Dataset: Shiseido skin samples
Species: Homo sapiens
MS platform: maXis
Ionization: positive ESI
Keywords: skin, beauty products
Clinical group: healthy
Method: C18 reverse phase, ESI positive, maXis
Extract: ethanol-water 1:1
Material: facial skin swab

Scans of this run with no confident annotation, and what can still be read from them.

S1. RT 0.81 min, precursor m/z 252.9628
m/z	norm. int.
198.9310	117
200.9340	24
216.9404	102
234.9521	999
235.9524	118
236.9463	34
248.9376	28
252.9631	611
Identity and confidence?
Reads as inorganic or metal-containing ion.

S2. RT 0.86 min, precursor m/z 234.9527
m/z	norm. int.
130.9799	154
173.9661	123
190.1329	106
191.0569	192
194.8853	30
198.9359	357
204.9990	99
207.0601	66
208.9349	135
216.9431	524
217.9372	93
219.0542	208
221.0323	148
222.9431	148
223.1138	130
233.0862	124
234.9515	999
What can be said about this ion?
Reads as inorganic or metal-containing ion. This scan alone may not settle the call.

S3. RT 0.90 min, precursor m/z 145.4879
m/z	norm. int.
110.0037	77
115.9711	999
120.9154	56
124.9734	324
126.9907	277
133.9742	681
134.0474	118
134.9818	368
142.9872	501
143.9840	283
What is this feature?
Reads as inorganic or metal-containing ion.

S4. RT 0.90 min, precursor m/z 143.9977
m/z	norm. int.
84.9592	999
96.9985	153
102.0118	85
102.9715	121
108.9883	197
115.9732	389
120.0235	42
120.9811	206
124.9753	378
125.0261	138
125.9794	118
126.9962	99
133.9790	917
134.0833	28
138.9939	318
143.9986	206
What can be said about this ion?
Reads as inorganic or metal-containing ion.

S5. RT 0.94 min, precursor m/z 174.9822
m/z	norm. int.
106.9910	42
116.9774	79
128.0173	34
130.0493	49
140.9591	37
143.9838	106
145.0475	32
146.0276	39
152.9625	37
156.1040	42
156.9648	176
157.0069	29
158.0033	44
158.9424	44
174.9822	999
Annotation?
Reads as inorganic or metal-containing ion. This scan alone may not settle the call.

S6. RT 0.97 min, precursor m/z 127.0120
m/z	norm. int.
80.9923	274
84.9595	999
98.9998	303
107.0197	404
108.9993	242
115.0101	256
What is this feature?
Reads as inorganic or metal-containing ion. This scan alone may not settle the call.

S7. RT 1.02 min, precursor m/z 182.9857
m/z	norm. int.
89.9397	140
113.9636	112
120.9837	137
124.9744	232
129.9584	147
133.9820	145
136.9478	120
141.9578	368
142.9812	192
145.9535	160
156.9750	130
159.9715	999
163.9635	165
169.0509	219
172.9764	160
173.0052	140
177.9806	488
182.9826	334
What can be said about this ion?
Reads as inorganic or metal-containing ion. This scan alone may not settle the call.

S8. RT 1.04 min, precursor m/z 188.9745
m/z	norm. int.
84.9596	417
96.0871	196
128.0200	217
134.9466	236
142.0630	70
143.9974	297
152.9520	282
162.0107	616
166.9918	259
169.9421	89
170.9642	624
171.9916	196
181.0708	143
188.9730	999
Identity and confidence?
Reads as inorganic or metal-containing ion. This scan alone may not settle the call.

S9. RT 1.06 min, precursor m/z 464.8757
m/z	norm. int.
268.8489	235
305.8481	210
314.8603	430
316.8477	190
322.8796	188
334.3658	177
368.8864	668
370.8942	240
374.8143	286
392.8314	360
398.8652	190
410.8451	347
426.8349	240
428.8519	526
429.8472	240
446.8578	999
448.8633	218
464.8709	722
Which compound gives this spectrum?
Neutral losses: 2 H2O to 428.8519, 3 H2O to 410.8451. No confident formula. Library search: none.

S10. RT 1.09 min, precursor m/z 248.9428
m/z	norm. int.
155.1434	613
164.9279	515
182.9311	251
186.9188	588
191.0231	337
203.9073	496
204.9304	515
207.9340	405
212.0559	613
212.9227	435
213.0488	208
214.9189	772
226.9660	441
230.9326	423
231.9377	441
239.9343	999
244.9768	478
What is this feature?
Neutral losses: H2O to 230.9326, 2 H2O to 212.9227. No confident formula. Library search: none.

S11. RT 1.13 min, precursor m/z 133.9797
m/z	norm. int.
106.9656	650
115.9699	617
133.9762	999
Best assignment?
Reads as inorganic or metal-containing ion. This scan alone may not settle the call.

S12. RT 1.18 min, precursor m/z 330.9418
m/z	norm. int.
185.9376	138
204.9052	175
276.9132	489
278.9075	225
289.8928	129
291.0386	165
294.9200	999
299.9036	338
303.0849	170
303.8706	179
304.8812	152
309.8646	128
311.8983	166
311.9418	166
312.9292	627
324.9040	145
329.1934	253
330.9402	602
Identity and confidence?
Neutral losses: H2O to 312.9292, 2 H2O to 294.9200. No confident formula. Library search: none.

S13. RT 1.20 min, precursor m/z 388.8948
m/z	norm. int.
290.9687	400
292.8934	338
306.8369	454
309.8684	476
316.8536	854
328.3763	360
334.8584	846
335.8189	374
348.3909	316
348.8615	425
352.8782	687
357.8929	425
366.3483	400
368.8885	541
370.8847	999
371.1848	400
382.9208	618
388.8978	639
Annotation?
Neutral losses: H2O to 370.8847, HF to 368.8885. No confident formula. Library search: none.

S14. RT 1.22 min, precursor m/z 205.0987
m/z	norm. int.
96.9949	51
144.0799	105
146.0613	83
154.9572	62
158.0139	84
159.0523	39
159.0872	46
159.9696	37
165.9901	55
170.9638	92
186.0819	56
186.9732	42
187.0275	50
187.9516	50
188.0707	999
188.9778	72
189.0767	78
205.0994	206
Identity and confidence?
Ion C11H13N2O2+, likely [M+H]+ of C11H12N2O2; structure open.
Chance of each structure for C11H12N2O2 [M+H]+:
2-(1H-indol-3-ylmethylamino)acetic acid, O=C(O)CNCc1c[nH]c2ccccc12: 0.11
Tryptophan, NC(Cc1c[nH]c2ccccc12)C(=O)O: 0.04
something else: 0.85
Peaks:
144.0799: C10H10N+ loss of CH3NO2
146.0613: C9H8NO+ loss of C2H5NO
188.0707: C11H10NO2+ loss of NH3
205.0994: precursor

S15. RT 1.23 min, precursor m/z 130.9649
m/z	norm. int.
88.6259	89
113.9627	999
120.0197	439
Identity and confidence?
Reads as inorganic or metal-containing ion. This scan alone may not settle the call.

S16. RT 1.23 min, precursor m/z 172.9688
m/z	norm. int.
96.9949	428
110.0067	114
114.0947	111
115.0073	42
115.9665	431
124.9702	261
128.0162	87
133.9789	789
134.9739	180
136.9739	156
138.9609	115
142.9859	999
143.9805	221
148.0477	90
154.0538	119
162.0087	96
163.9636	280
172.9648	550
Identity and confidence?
Reads as inorganic or metal-containing ion.

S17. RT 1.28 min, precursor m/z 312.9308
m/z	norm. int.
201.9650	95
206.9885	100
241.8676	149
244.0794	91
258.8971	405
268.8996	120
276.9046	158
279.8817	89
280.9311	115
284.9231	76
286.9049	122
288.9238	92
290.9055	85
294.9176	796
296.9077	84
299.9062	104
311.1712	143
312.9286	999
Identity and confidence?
Reads as inorganic or metal-containing ion. This scan alone may not settle the call.

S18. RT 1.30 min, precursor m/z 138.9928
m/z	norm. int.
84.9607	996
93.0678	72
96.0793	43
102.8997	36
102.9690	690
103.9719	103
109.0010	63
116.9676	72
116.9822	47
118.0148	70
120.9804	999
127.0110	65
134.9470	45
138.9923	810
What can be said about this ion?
Probably not a sample metabolite as such: calcium adduct ion, CaCH7O5+.

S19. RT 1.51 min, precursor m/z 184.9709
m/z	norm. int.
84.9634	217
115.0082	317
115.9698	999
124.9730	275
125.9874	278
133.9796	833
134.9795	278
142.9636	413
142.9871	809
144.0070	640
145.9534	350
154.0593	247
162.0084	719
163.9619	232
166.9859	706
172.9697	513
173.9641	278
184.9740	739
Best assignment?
Reads as inorganic or metal-containing ion. This scan alone may not settle the call.

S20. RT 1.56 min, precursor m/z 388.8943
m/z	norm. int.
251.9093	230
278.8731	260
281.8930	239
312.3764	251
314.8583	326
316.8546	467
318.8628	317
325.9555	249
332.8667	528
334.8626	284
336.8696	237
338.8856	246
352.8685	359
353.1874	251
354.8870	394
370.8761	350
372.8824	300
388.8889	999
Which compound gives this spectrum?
Neutral losses: 3 H2O to 334.8626. No confident formula. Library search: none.

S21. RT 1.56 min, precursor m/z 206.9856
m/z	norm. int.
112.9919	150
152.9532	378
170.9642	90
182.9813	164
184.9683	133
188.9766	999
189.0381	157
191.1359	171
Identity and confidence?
Reads as inorganic or metal-containing ion. This scan alone may not settle the call.

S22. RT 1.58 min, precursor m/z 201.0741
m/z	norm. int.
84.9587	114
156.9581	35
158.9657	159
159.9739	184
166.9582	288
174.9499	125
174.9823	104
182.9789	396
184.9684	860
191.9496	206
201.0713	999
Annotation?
Reads as inorganic or metal-containing ion. This scan alone may not settle the call.

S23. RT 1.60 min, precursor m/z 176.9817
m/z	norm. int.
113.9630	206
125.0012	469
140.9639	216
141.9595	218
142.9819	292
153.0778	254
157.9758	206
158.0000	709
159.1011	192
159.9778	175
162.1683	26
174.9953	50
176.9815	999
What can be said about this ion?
Reads as inorganic or metal-containing ion. This scan alone may not settle the call.

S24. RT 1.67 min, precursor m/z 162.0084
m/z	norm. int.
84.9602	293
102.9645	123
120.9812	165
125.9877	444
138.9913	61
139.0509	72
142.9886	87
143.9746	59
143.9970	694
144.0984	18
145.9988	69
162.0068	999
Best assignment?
Reads as inorganic or metal-containing ion.

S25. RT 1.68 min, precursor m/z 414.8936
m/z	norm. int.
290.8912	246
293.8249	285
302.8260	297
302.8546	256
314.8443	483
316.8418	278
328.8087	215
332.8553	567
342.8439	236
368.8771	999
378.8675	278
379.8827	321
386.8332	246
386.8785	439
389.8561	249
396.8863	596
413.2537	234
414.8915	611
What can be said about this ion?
Neutral losses: H2O to 396.8863. No confident formula. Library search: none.
